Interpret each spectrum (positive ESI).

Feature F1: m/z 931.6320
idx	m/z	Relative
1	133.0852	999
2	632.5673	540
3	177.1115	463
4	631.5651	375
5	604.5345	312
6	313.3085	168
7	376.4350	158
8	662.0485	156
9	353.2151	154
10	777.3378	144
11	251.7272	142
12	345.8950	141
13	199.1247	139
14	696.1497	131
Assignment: Reads as multiply charged ion. This ion alone may not settle the call. The spectrum may be mixed. Observed at 141 s. Collision energy 35.

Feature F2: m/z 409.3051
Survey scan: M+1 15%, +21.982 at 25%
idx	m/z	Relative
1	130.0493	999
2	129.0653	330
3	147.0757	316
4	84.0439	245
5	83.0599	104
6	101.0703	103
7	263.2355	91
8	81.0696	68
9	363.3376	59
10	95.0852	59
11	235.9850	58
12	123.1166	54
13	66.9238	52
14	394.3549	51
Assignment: A weak lead: FA 18:2 amide of glutamine, C23H40N2O4, [M+H]+. Observed at 142 s. Collision energy 35.
Fragment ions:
- 81.0696 C6H9+
- 83.0599 C4H7N2+
- 84.0439 C4H6NO+
- 95.0852 C7H11+
- 101.0703 C4H9N2O+
- 123.1166 C9H15+
- 129.0653 C5H9N2O2+
- 130.0493 C5H8NO3+
- 147.0757 C5H11N2O3+
- 263.2355 C18H31O+ (loss of C5H10N2O3)

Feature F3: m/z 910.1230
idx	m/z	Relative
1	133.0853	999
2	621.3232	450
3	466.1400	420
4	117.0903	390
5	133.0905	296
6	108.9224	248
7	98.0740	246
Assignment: Unassigned. The spectrum may be mixed. Observed at 144 s. Collision energy 35.

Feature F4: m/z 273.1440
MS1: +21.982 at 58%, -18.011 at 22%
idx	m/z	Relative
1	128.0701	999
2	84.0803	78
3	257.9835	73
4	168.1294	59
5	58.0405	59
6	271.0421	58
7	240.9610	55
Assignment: Tentative composition C12H21N2O5+. This ion alone may not settle the call. Observed at 145 s. Collision energy 35.
Fragment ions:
- 84.0803 C5H10N+ (loss of C7H11NO5)
- 128.0701 C6H10NO2+ (loss of C6H11NO3)

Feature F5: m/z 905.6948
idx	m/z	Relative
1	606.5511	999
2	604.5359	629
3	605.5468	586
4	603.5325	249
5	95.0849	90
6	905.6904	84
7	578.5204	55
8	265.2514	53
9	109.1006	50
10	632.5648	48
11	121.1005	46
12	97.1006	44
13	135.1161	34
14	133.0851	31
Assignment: No annotation. The spectrum may be mixed. Observed at 152 s. Collision energy 35.

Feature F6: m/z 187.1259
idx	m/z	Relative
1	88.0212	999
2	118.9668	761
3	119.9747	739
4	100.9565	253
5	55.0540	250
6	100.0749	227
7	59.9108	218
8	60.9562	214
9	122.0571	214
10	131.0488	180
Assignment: The ion is C9H19N2S+. A better scan would help confirm this. Much of the strong signal is not assigned to this ion. Observed at 153 s. Collision energy 35.

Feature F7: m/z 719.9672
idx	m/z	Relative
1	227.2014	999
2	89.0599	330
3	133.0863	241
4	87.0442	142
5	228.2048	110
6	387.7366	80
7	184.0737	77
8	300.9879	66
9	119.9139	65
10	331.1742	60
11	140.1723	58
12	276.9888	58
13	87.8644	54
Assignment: No annotation. The spectrum may be mixed. Observed at 156 s. Collision energy 35.

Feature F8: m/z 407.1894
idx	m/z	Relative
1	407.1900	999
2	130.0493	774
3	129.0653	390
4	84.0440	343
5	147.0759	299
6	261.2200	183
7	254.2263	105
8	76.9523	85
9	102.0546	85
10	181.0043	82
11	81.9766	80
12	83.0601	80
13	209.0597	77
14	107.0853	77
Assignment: Not annotated. The spectrum may be mixed. Observed at 158 s. Collision energy 35.

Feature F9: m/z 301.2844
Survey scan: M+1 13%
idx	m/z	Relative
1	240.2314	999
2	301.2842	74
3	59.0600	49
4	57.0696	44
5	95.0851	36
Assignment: Likely lauramidopropyl dimethylamine oxide, CCCCCCCCCCCC(=O)NCCC[N+](C)(C)[O-] or a close isomer (C17H36N2O2, [M+H]+). Class: Fatty Acyls. Observed at 162 s. Collision energy 35.
Fragment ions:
- 57.0696 C4H9+
- 59.0600 C2H7N2+
- 240.2314 C15H30NO+ (loss of C2H7NO)
- 301.2842 C17H37N2O2+ precursor
Candidates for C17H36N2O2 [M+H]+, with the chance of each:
- 0.77 lauramidopropyl dimethylamine oxide, CCCCCCCCCCCC(=O)NCCC[N+](C)(C)[O-]
- 0.23 something else

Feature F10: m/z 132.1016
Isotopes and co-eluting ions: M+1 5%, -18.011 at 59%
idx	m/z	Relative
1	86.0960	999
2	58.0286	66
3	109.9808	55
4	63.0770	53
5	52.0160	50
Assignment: C6H14NO2+; most likely C6H13NO2 as [M+H]+. No structure assigned. Class: Carboxylic acids and derivatives. Observed at 162 s. Collision energy 35.
Fragment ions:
- 58.0286 C2H4NO+ (loss of C4H10O)
- 86.0960 C5H12N+ (loss of CH2O2)
Candidates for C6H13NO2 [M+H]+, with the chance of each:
- 0.27 Isoleucine, CCC(C)C(N)C(=O)O
- 0.06 Leucine, CC(C)CC(N)C(=O)O
- 0.67 something else

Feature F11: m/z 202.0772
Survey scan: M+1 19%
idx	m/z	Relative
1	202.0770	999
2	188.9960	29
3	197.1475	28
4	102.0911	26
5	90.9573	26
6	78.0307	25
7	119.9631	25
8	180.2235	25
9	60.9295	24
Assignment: Reads as inorganic or metal-containing ion. A better scan would help confirm this. Observed at 164 s. Collision energy 35.

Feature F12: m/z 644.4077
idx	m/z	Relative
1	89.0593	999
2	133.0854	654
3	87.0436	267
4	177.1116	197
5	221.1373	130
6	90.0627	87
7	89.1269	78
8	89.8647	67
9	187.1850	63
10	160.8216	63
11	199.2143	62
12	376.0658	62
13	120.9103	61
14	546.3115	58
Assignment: Not annotated. The spectrum may be mixed. Observed at 165 s. Collision energy 35.

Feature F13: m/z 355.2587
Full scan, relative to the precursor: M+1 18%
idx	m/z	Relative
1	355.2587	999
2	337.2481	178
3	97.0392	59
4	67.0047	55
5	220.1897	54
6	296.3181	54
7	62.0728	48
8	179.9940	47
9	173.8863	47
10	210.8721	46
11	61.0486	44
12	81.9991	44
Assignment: Neutral losses: H2O to 337.2481. Candidate ion formulas, none certain: C19H35N2O4+ (score 0.77, explains 43%). Top candidate: [M+H]+ of C19H34N2O4. Under C19H35N2O4+: assigned ions: 337.2481 C19H33N2O3+, 220.1897 C11H26NO3+, 97.0392 C4H5N2O+. Observed at 168 s. Collision energy 35.

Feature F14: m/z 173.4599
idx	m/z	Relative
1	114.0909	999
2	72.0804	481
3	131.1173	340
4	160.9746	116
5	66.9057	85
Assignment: Unknown. The spectrum may be mixed. Observed at 170 s. Collision energy 35.

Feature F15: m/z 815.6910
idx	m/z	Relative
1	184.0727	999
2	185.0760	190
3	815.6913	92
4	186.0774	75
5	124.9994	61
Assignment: A weak lead: SM 42:2;O2, C47H93N2O6P, [M+H]+. The selected precursor is its M+2 isotope peak. Observed at 174 s. Collision energy 35.

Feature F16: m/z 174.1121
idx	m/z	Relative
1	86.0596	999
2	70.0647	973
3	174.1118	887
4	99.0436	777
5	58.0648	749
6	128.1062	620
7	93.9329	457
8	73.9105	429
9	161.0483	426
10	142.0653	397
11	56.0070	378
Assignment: C8H16NO3+; most likely C8H15NO3 as [M+H]+. No structure assigned. Observed at 175 s. Collision energy 35.
Fragment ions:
- 58.0648 C3H8N+ (loss of C5H8O3)
- 70.0647 C4H8N+ (loss of C4H8O3)
- 86.0596 C4H8NO+ (loss of C4H8O2)
- 99.0436 C5H7O2+ (loss of C3H9NO)
- 128.1062 C7H14NO+ (loss of CH2O2)
- 174.1118 C8H16NO3+ precursor

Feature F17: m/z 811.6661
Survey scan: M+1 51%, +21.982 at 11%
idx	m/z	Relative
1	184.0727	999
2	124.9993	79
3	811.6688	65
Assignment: C47H92N2O6P+; most likely C47H91N2O6P as [M+H]+. No structure assigned. Class: Sphingolipids. Observed at 175 s. Collision energy 35.
Fragment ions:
- 124.9993 C2H6O4P+
- 184.0727 C5H15NO4P+
- 811.6688 C47H92N2O6P+ precursor

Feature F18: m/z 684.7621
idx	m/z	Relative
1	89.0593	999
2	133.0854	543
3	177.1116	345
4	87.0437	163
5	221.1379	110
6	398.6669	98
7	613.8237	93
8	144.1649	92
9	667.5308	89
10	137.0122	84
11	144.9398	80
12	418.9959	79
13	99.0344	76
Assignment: No confident match or formula. The spectrum may be mixed. Observed at 181 s. Collision energy 35.

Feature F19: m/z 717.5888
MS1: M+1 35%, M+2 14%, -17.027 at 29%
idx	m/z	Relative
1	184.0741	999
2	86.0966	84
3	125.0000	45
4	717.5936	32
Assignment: A weak lead: SM 35:1;O2, C40H82N2O6P, [M]+. Observed at 183 s. Collision energy 35.
Fragment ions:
- 86.0966 C5H12N+
- 125.0000 C2H6O4P+
- 184.0741 C12H10NO+
- 717.5936 C40H82N2O6P+ precursor

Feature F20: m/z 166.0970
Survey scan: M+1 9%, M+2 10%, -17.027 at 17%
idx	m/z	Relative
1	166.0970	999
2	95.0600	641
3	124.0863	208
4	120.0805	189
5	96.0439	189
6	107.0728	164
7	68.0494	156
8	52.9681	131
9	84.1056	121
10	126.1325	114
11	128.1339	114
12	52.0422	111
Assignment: C8H12N3O+; most likely C8H11N3O as [M+H]+. No structure assigned. Observed at 183 s. Collision energy 35.
Fragment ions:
- 68.0494 C4H6N+ (loss of C4H6N2O)
- 95.0600 C5H7N2+ (loss of C3H5NO)
- 96.0439 C5H6NO+ (loss of C3H6N2)
- 107.0728 C7H9N+•
- 124.0863 C6H10N3+ (loss of C2H2O)
- 166.0970 C8H12N3O+ precursor
Candidates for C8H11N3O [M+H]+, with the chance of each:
- 0.13 3-amino-N-pyridin-4-ylpropanamide, NCCC(=O)Nc1ccncc1
- 0.87 something else

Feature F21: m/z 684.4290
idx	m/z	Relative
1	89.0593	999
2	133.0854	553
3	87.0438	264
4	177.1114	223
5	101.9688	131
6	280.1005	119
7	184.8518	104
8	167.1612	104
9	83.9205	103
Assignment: Candidate ion formulas, none certain: C36H62NO11+ (score 0.49, explains 70%). Observed at 184 s. Collision energy 35.

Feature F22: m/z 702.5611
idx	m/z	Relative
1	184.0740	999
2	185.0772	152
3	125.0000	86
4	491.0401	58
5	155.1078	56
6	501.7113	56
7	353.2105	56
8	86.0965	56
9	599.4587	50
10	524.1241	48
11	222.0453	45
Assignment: [M+H]+ of SM 34:2;O2, C39H77N2O6P. The selected precursor is its M+1 isotope peak. Observed at 184 s. Collision energy 35.

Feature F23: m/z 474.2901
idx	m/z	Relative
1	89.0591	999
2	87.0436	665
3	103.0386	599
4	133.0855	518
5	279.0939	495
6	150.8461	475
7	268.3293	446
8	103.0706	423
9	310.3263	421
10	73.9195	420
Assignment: C20H44NO11+; most likely C20H40O11 as [M+NH4]+. No structure assigned. A better scan would help confirm this. Observed at 190 s. Collision energy 35.
Fragment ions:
- 87.0436 C4H7O2+
- 89.0591 C4H9O2+
- 103.0386 C4H7O3+
- 133.0855 C6H13O3+
Candidates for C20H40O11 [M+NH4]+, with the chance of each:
- 0.11 CCOC(=O)COCCOCCOCCOCCOCCOCCOCCOCCO (in silico)
- 0.05 COC(=O)CCOCCOCCOCCOCCOCCOCCOCCOCCO
- 0.84 something else

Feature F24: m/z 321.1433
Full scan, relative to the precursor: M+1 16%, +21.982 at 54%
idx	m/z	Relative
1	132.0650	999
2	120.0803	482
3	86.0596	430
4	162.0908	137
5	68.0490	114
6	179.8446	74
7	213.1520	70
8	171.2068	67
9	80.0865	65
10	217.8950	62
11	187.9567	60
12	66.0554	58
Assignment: Candidate ion formulas, none certain: C16H21N2O5+ (score 0.79, explains 63%). Top candidate: [M+H]+ of C16H20N2O5. Under C16H21N2O5+: main product ions: 162.0908 C10H12NO+, 132.0650 C5H10NO3+, 120.0803 C8H10N+, 86.0596 C4H8NO+, 68.0490 C4H6N+. Observed at 199 s. Collision energy 35.

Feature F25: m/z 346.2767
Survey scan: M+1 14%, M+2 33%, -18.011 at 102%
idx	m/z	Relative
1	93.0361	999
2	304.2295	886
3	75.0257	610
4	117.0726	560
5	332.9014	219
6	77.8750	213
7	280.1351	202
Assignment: Neutral losses: C3H6 to 304.2295. Candidate ion formulas, none certain: C19H40NO2S+ (score 0.31, explains 72%). Observed at 203 s. Collision energy 35.

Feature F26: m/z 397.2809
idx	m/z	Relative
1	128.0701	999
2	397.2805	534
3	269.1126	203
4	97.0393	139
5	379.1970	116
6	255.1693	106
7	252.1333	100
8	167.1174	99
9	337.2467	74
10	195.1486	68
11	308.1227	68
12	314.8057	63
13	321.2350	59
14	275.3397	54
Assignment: No annotation. The spectrum may be mixed. Observed at 203 s. Collision energy 35.

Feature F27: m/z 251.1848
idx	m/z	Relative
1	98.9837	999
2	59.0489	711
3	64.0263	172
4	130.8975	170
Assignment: The ion is C12H27O5+. A better scan would help confirm this. Much of the strong signal is not assigned to this ion. Observed at 204 s. Collision energy 35.

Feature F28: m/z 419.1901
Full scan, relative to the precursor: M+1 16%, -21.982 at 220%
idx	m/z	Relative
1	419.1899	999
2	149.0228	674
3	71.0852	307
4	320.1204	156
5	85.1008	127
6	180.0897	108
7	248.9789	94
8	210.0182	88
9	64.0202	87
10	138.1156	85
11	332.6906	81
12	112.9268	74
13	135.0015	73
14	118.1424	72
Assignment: No confident match or formula. Observed at 205 s. Collision energy 35.

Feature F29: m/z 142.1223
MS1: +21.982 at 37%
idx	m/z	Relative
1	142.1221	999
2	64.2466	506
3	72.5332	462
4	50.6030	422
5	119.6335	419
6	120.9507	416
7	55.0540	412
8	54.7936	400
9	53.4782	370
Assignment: The ion is C8H16NO+. A better scan would help confirm this. Much of the strong signal is not assigned to this ion. Observed at 206 s. Collision energy 35.

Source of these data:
Species: Homo sapiens
Mass spectrometer: Obitrap ID-X Tribrid
Study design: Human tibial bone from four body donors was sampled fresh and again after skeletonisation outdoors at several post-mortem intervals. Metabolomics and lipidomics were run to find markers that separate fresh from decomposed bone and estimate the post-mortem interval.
Sample: clinical group: deceased body donor; material: tibial bone; decomposition stage: Fresh; time: 2-10 days (fresh, pre-placement); method: HILIC, positive ESI, metabolomics
Data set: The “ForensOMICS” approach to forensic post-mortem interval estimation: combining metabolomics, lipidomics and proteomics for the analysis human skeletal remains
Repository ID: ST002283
